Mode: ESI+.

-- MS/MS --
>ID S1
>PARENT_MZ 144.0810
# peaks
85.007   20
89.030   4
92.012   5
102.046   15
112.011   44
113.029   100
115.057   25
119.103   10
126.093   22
Tentative composition C10H10N+. This ion alone may not settle the call. Some main peaks are unassigned, so the spectrum may be mixed. It comes off at 10.5 min.

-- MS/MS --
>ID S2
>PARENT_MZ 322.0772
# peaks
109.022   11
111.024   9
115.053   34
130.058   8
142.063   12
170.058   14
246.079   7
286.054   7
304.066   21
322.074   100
Tentative composition C11H16NO10+. The call may need more than this one scan. It comes off at 10.5 min.
Assigned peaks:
322.074 C11H16NO10+ (precursor)
304.066 C11H14NO9+
286.054 C11H12NO8+
115.053 C9H7+

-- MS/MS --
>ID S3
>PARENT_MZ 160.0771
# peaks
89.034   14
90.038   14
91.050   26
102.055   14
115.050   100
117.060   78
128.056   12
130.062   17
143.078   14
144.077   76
Tentative composition C10H10NO+. Some main peaks are unassigned, so the spectrum may be mixed. It comes off at 10.6 min.

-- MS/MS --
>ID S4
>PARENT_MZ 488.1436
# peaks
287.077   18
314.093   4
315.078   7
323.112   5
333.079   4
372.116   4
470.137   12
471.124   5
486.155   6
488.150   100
Tentative formulas, best first: C23H23FN3O8+ (90% of fragment height). It comes off at 10.6 min.

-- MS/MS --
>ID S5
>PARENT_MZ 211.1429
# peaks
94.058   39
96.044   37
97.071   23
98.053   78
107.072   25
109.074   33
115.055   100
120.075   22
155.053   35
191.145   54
No annotation. It comes off at 10.7 min.

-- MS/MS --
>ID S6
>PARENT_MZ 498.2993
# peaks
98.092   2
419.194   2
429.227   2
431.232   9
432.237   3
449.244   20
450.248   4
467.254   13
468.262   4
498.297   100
Tentative composition C28H40N3O5+. It comes off at 10.7 min.
Assigned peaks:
498.297 C28H40N3O5+ (precursor)
467.254 C27H35N2O5+
449.244 C27H33N2O4+
431.232 C27H31N2O3+

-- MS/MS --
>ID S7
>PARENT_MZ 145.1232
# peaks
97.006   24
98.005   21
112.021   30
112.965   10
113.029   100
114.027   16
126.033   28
Ion C8H17O2+, likely [M+H]+ of C8H16O2; structure open. Some main peaks are unassigned, so the spectrum may be mixed. It comes off at 10.8 min.

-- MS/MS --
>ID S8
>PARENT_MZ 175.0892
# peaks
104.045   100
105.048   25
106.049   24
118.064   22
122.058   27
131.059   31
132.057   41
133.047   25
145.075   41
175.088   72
Not annotated. It comes off at 10.8 min.

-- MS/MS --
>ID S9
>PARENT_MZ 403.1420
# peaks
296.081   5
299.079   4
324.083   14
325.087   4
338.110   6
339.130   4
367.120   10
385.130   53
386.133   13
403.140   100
Tentative formulas, best first: C20H18F3N4O2+ (92% of fragment height). Losses from the precursor: H2O to 385.130, 2 H2O to 367.120. It comes off at 10.9 min.

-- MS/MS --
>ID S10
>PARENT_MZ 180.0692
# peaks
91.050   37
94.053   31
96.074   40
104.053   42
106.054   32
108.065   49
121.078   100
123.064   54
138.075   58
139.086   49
By mass alone: 108.065 C3H10NO3+. It comes off at 10.9 min.

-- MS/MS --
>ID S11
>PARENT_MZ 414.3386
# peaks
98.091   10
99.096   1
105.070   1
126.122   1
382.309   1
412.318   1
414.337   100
Ion C27H44NO2+, likely [M+H]+ of C27H43NO2; structure open. It comes off at 11.0 min.

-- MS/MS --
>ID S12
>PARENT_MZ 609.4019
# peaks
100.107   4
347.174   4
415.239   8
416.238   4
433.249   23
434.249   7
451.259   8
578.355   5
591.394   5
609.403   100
Losses from the precursor: H2O to 591.394, CH5N to 578.355. It comes off at 11.0 min.

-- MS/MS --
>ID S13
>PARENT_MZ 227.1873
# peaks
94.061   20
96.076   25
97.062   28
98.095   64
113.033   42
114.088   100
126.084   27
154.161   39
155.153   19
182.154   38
By mass alone: 155.153 C9H19N2+, 154.161 C10H20N+. It comes off at 11.0 min.

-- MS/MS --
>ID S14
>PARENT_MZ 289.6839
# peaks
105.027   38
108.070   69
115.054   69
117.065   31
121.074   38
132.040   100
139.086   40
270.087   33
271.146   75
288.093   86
No confident match or formula. It comes off at 11.0 min.

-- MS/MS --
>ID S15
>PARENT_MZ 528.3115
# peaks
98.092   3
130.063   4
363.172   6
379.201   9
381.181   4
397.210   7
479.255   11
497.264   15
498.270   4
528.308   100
Tentative formulas, best first: C27H47NO7P+ (91% of fragment height). Losses from the precursor: CH5N to 497.264. It comes off at 11.1 min.

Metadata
Organisms in the study include: Salinispora, Pseudomonas stutzeri, Pseudomonas plecoglossicida, Bacillus velezensis
Mass spectrometer: micrOTOF-Q II
Preparation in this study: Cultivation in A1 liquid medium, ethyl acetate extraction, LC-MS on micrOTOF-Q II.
Medium: A1 liquid medium
Extract: ethyl acetate
Material: culture extract
Title: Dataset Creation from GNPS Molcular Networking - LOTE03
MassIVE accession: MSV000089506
